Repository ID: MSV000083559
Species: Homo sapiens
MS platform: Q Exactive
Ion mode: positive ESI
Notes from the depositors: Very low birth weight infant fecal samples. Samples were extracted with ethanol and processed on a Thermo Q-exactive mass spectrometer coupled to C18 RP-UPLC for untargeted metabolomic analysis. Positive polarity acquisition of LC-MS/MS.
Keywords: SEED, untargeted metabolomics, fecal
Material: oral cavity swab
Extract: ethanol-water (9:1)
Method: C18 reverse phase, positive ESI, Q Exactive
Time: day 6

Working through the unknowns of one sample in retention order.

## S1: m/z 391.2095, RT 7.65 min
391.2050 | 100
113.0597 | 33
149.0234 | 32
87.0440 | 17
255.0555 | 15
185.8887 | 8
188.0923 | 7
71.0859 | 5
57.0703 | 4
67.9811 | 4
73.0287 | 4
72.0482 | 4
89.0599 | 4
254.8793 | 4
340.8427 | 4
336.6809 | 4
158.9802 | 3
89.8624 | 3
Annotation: Small ions: 89.0599 C4H9O2+, 87.0440 C4H7O2+, 73.0287 C3H5O2+, 71.0859 C5H11+, 57.0703 C4H9+. Formula: undetermined. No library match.

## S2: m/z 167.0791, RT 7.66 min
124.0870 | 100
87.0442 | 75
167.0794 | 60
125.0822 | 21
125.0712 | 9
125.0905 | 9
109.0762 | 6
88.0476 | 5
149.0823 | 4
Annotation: Small ions: 87.0442 C4H7O2+. Formula: undetermined. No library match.

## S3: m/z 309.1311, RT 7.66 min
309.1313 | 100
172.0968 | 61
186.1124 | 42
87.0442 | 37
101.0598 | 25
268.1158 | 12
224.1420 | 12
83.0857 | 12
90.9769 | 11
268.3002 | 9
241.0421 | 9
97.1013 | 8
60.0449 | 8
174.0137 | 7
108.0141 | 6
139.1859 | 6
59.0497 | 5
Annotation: Tentative composition C16H21O6+. The call may need more than this one scan.

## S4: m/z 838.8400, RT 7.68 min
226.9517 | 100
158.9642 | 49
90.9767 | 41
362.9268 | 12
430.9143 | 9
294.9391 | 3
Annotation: Probably not a sample metabolite as such: salt cluster ion, C12O12F18Na7+. This scan alone may not settle the call. Estimated probability 0.80.

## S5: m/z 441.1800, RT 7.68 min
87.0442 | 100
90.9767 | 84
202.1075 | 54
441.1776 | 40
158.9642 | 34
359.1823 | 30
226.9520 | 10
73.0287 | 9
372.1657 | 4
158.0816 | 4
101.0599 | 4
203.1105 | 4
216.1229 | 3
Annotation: Small ions: 87.0442 C4H7O2+, 73.0287 C3H5O2+. Formula: undetermined. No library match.

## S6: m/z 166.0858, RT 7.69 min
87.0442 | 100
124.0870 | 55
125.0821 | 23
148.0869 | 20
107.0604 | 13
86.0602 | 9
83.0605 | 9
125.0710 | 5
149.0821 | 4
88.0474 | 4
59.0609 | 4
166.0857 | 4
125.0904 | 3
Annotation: Tentative composition C9H12NO2+.

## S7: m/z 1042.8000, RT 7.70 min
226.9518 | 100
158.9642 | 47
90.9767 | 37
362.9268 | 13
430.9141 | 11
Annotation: Probably not a sample metabolite as such: salt cluster ion, C15H11O26F6Na14+. Estimated probability 0.90.

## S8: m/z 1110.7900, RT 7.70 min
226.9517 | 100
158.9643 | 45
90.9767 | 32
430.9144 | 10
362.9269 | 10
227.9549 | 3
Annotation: Probably not a sample metabolite as such: salt cluster ion, C16H12O28F6Na15+. Estimated probability 0.89.

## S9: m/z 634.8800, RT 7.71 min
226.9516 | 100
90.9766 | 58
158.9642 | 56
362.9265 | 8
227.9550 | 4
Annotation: Likely inorganic or metal-containing ion. Estimated probability 0.80.

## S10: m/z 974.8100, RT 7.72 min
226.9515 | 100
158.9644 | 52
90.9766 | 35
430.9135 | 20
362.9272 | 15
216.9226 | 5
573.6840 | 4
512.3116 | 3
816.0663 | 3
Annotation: Probably not a sample metabolite as such: salt cluster ion, C14H10O24F6Na13+. Estimated probability 0.88.

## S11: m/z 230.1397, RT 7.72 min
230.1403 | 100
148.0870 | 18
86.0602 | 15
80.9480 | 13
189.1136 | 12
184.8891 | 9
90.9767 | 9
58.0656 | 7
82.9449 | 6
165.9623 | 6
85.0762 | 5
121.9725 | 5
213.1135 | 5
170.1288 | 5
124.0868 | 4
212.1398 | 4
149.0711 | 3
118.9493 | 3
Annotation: The ion is C12H16N5+.

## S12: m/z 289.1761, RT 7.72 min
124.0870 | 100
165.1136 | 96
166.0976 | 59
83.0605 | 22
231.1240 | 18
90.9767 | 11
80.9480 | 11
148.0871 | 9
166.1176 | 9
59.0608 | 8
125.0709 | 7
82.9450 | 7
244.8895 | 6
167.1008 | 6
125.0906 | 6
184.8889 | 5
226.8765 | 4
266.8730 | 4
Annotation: Small ions: 83.0605 C4H7N2+, 59.0608 C2H7N2+. Formula candidates: C14H21N6O+ (63% of fragment height). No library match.

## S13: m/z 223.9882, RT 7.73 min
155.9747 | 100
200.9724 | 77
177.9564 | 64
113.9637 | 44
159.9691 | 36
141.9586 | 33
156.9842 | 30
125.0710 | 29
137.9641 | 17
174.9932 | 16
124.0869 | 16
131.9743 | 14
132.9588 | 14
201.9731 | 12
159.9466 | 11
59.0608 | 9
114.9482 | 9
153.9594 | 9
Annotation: Likely inorganic or metal-containing ion. Estimated probability 0.80.

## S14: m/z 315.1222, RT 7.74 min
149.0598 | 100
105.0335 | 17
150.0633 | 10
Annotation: [M+H]+ of C18H18O5, probably Diethylene glycol dibenzoate, O=C(OCCOCCOC(=O)c1ccccc1)c1ccccc1. This scan alone may not settle the call. Estimated probability 0.80.
Peaks: m/z 149.0598 C9H9O2+ (*CCOC(=O)c1ccccc1); m/z 105.0335 C7H5O+ benzoyl
Ranked candidates for C18H18O5 [M+H]+: Diethylene glycol dibenzoate, O=C(OCCOCCOC(=O)c1ccccc1)c1ccccc1: 0.80; other: 0.20

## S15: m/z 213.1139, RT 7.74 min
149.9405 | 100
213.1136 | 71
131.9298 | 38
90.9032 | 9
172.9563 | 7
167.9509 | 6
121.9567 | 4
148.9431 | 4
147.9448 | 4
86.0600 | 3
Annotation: Likely inorganic or metal-containing ion. Estimated probability 0.80.

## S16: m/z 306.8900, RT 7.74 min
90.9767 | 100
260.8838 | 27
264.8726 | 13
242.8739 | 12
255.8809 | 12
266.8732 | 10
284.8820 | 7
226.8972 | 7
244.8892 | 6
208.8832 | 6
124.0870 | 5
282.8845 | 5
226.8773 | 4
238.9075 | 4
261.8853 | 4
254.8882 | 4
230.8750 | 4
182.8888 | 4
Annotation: Likely inorganic or metal-containing ion. Estimated probability 0.80.

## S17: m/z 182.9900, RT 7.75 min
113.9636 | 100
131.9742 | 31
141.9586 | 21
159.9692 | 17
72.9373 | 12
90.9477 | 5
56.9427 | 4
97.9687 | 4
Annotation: Likely inorganic or metal-containing ion. Estimated probability 0.80.

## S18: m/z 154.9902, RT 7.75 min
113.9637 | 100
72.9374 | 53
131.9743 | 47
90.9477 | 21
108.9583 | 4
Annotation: Likely inorganic or metal-containing ion. Estimated probability 0.80.

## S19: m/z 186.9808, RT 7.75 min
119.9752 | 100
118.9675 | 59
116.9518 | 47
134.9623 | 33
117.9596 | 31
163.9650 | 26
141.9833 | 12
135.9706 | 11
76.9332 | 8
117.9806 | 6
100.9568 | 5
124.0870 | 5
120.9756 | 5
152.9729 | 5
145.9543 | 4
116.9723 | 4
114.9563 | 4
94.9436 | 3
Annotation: Likely inorganic or metal-containing ion. Estimated probability 0.80.

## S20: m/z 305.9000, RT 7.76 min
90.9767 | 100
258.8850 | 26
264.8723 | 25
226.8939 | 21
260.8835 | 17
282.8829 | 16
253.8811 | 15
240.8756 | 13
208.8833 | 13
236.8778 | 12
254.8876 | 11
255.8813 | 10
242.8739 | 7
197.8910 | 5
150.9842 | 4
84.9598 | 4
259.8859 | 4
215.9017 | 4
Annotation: Likely inorganic or metal-containing ion. Estimated probability 0.80.

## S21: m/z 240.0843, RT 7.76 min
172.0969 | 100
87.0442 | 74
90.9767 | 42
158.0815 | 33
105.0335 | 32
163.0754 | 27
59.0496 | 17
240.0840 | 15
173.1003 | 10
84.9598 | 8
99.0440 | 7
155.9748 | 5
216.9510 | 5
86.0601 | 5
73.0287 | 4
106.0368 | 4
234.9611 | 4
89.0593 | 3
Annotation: Small ions: 87.0442 C4H7O2+, 59.0496 C3H7O+. Formula: undetermined. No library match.

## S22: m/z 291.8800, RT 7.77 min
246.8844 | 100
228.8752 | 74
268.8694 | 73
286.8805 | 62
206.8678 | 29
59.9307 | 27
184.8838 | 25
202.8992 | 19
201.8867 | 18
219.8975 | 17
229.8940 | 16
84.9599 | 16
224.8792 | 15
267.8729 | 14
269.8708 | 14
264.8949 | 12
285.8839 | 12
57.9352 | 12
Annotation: Likely inorganic or metal-containing ion. Estimated probability 0.80.

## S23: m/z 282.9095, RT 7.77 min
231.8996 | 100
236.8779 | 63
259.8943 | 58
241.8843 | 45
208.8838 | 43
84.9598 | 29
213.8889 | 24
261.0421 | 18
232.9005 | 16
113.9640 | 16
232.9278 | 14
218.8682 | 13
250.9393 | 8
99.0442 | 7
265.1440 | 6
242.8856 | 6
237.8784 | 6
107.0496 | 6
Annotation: Likely inorganic or metal-containing ion. Estimated probability 0.80.

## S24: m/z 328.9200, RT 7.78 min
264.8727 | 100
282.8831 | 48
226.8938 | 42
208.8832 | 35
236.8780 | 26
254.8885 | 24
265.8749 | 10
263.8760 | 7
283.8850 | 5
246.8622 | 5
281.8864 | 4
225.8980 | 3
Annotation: Likely inorganic or metal-containing ion. Estimated probability 0.80.

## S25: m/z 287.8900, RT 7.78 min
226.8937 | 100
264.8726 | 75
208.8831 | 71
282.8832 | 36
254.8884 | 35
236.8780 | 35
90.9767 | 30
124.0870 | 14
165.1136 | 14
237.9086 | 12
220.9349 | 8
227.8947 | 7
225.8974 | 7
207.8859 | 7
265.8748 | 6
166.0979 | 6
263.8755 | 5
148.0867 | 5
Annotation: Likely inorganic or metal-containing ion. Estimated probability 0.80.
